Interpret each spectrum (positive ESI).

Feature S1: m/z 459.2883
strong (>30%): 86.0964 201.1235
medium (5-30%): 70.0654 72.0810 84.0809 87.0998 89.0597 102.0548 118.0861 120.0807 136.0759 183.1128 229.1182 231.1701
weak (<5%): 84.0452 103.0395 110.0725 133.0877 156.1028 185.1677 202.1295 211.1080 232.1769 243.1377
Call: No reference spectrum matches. Candidate ion formulas, none certain: C23H43N2O5S+ (score 0.25, explains 90%). Fragments with one fitting formula: 118.0861 C5H12NO2+, 102.0548 C4H8NO2+, 86.0964 C5H12N+, 72.0810 C4H10N+, 70.0654 C4H8N+. It comes off at 2.3 min.

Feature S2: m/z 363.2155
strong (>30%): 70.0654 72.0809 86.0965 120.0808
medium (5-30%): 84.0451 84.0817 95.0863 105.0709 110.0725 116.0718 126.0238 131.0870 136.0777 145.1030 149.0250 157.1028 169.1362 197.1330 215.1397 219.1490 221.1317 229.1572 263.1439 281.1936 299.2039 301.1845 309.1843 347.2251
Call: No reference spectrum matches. No formula scored well. Fragments with one fitting formula: 120.0808 C8H10N+, 86.0965 C5H12N+, 84.0817 C5H10N+, 72.0809 C4H10N+, 70.0654 C4H8N+. It comes off at 2.3 min.

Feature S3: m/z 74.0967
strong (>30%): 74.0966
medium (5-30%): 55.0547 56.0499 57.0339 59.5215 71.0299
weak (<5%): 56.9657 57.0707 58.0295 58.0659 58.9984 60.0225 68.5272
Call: Tentative composition C4H12N+. It comes off at 2.3 min.

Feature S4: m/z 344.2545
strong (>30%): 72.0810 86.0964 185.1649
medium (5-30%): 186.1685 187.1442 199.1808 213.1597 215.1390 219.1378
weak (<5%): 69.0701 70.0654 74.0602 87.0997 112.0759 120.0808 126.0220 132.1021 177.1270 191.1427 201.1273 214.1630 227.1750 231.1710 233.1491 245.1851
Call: Assigned ions: 213.1597 C11H21N2O2+, 185.1649 C10H21N2O+, 86.0964 C5H12N+, 72.0810 C4H10N+. [M+H]+ of C17H33N3O4; a weak lead is Val-Leu-Ile, CCC(C)C(NC(=O)C(CC(C)C)NC(=O)C(N)C(C)C)C(=O)O or something close to it. Class: Polypeptides. It comes off at 2.3 min.
Structure candidates for C17H33N3O4 [M+H]+, most likely first: Val-Ile-Ile, CCC(C)C(NC(=O)C(NC(=O)C(N)C(C)C)C(C)CC)C(=O)O (0.06) | Val-Ile-Leu, CCC(C)C(NC(=O)C(N)C(C)C)C(=O)NC(CC(C)C)C(=O)O (0.04) | Val-Leu-Ile, CCC(C)C(NC(=O)C(CC(C)C)NC(=O)C(N)C(C)C)C(=O)O (0.03) | other (0.87)

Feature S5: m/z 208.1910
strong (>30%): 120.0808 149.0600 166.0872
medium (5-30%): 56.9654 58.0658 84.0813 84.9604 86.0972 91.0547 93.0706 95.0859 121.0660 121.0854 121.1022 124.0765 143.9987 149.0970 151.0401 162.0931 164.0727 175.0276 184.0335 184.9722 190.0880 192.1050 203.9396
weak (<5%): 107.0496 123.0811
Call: Tentative composition C10H26NO3+. The call may need more than this one scan. Some main peaks are unassigned, so the spectrum may be mixed. It comes off at 2.4 min.

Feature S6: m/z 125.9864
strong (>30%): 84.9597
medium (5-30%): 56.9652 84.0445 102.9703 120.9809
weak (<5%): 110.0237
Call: Reads as calcium adduct ion (CaC3H4NO2+). It comes off at 2.3 min.

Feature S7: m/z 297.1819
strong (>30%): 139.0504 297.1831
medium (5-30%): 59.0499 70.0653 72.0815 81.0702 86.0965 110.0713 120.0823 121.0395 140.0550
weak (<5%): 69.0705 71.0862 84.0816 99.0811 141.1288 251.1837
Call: Tentative composition C15H25N2O4+. Another ion of the same compound would help confirm this. It comes off at 2.4 min.

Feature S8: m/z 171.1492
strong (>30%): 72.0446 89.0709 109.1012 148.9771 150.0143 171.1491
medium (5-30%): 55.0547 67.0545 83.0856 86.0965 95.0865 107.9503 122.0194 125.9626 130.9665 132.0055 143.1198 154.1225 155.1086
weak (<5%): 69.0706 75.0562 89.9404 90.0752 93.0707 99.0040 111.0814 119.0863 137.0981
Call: Peaks explained: 109.1012 C8H13+, 89.0709 C3H9N2O+, 72.0446 C3H6NO+. [M+H]+ of C9H18N2O; best candidate, uncertain: 3-Cyclohexyl-1,1-dimethylurea, CN(C)C(=O)NC1CCCCC1. It comes off at 2.3 min.
Structure candidates for C9H18N2O [M+H]+, most likely first: 3-Cyclohexyl-1,1-dimethylurea, CN(C)C(=O)NC1CCCCC1 (0.60) | other (0.40)

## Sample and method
Source: Mus musculus
Mass spectrometer: Q-Exactive
Study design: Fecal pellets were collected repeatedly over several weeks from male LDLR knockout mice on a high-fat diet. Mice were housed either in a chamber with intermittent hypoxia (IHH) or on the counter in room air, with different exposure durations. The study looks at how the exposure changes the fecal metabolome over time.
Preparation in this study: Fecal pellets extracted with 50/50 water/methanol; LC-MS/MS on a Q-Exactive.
This injection: time: collection 6; cage: 12; medium: high-fat diet; setting: On counter; treatment: room air control; extract: 50/50 water/methanol; material: feces; dose: 4 weeks; latitude and longitude as deposited: 32.84 N, 117.26 W; genotype: LDLR knockout
Data set: Mouse Fecal Metabolites
